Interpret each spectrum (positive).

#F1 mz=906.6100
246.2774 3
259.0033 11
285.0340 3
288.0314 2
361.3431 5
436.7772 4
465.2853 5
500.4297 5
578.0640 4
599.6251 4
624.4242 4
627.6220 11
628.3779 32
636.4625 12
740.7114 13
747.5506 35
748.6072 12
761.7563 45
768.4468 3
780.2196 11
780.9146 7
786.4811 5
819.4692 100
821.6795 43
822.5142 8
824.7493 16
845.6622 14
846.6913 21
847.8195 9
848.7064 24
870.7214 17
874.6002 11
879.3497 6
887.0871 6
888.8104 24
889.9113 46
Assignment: Ion formula probably C47H89NO13P+. Much of the strong signal is not assigned to this ion. Retention time: 18.0 min.

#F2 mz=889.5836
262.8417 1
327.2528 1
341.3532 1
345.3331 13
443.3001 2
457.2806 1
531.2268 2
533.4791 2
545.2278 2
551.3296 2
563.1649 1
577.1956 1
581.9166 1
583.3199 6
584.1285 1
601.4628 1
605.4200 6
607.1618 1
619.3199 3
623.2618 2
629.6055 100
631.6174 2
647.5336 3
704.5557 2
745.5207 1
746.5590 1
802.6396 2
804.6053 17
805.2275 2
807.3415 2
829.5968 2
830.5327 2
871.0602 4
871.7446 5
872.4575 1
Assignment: Tentatively the lipid PI 38:3 (C47H85O13P, [M+H]+). This scan alone may not settle the call. Retention time: 18.0 min.
Peak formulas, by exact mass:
- 605.4200 C32H62O8P+
- 629.6055 C46H77+

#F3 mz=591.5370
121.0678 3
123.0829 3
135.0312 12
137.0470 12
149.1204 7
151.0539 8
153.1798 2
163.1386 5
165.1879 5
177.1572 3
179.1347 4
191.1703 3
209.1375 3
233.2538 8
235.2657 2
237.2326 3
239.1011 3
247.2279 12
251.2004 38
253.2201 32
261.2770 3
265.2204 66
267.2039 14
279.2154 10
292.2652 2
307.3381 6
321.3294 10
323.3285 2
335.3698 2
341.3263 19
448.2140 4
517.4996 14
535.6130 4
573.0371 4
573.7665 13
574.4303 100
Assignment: Composition C38H71O4+; not identified further. This scan alone may not settle the call. Much of the strong signal is not assigned to this ion. Retention time: 18.0 min.

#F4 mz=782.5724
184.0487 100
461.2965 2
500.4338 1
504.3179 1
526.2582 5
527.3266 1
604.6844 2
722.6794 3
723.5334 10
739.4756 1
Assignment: Ion formula probably C44H81NO8P+. This scan alone may not settle the call. Retention time: 18.0 min.

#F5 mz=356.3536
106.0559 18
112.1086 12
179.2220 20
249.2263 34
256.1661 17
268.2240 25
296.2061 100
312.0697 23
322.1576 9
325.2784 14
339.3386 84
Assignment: Ion formula probably C22H46NO2+. Much of the strong signal is not assigned to this ion. Retention time: 18.1 min.

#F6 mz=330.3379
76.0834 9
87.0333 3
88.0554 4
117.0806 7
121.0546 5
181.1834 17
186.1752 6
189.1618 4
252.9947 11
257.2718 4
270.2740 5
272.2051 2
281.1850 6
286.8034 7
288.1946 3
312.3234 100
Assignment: Ion formula probably C20H44NO2+. Retention time: 18.1 min.

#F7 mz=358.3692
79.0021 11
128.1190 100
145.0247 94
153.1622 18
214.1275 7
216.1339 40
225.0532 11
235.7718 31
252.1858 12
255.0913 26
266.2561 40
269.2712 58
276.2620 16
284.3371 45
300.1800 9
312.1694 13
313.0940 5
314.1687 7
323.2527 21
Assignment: Ion formula probably C22H48NO2+. Retention time: 18.1 min.

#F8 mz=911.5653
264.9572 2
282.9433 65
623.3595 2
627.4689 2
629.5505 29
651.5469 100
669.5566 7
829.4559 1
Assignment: Likely formula C47H85O13P ([M+Na]+, ion C47H85NaO13P+). This scan alone may not settle the call. Retention time: 18.1 min.
Peak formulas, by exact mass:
- 629.5505 C39H74NaO4+
- 651.5469 C38H77NaO4P+
- 669.5566 C38H79NaO5P+

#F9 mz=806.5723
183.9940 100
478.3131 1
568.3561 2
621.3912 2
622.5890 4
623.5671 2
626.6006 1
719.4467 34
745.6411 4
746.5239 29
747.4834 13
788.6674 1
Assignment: Ion formula probably C46H81NO8P+. This scan alone may not settle the call. Retention time: 18.2 min.

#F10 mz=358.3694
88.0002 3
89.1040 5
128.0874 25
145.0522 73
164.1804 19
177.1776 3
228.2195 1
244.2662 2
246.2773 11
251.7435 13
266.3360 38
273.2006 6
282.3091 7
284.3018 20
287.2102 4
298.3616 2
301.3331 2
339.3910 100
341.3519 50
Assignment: Composition C22H48NO2+; not identified further. This scan alone may not settle the call. Retention time: 18.2 min.

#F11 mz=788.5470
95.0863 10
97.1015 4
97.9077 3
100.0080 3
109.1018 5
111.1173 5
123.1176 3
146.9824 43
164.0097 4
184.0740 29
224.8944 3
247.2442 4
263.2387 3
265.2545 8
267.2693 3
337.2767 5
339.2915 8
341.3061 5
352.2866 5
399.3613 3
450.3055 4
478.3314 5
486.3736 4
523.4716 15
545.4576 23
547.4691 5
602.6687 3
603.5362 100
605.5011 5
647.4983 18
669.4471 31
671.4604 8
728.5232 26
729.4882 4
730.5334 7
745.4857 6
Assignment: Likely formula C42H78NO10P ([M+H]+, ion C42H79NO10P+). Class: Glycerophospholipids. Retention time: 18.3 min.
Peak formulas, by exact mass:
- 95.0863 C7H11+
- 97.1015 C7H13+
- 109.1018 C8H13+
- 111.1173 C8H15+
- 184.0740 C5H15NO4P+
- 265.2545 C18H33O+
- 339.2915 C21H39O3+
- 341.3061 C21H41O3+
- 352.2866 C21H38NO3+
- 478.3314 C24H49NO6P+
- 545.4576 C35H61O4+
- 603.5362 C39H71O4+
- 728.5232 C40H75NO8P+

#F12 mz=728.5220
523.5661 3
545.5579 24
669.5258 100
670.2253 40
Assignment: Composition C38H76NNaO8P+; not identified further. This scan alone may not settle the call. Retention time: 18.3 min.

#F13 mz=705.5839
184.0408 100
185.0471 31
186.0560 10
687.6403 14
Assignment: Ion formula probably C47H77O4+. This scan alone may not settle the call. Much of the strong signal is not assigned to this ion. Retention time: 18.6 min.

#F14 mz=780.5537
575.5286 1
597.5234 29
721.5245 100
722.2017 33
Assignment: Composition C42H80NNaO8P+; not identified further. This scan alone may not settle the call. Much of the strong signal is not assigned to this ion. Retention time: 18.8 min.

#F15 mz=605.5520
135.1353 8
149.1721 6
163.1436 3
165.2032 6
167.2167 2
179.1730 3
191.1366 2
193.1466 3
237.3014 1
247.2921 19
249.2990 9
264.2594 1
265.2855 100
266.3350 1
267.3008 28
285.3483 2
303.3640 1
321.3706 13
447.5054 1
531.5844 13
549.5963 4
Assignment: Ion formula probably C39H73O4+. This scan alone may not settle the call. Much of the strong signal is not assigned to this ion. Retention time: 18.9 min.

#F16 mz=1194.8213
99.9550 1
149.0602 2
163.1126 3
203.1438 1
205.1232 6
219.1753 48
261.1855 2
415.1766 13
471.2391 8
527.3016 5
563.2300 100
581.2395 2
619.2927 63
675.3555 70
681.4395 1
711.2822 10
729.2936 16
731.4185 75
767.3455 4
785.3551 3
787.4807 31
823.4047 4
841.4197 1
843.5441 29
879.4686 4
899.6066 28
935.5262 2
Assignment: Ion formula probably C73H112NO12+. Retention time: 18.9 min.
Peak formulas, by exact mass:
- 205.1232 C13H17O2+
- 219.1753 C15H23O+
- 415.1766 C23H27O7+
- 471.2391 C27H35O7+
- 675.3555 C40H51O9+
- 729.2936 C41H45O12+
- 731.4185 C44H59O9+
- 787.4807 C48H67O9+
- 843.5441 C52H75O9+
- 899.6066 C56H83O9+

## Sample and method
Sample origin: Homo sapiens
Instrument: LTQ Orbitrap Velos
Preparation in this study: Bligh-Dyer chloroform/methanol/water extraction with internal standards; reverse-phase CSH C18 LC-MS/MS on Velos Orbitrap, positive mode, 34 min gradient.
Material: cells
Strain: HEK293T
Treatment: viral protein NSP12 plasmid
Time: 48 h
Data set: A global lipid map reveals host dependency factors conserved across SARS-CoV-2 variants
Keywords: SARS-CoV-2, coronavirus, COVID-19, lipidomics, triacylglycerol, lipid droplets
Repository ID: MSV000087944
